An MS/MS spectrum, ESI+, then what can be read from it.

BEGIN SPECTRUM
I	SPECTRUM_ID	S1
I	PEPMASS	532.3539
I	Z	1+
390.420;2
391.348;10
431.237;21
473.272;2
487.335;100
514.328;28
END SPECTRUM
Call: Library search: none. Candidate ion formulas, none certain: C38H46NO+ 0.08. Neutral losses: CH3NO to 487.335. RT = 1189 s

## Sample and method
Species: Mus musculus
Mass spectrometer: LTQ Orbitrap Velos
Sample metadata: treatment: mock (PBS); strain: C57BL/6J; method: LC-MS/MS lipidomics, positive mode, C18 150 mm; extract: MPLEx chloroform/methanol, lipid phase; material: brain cortex; time: 2 days
Dataset: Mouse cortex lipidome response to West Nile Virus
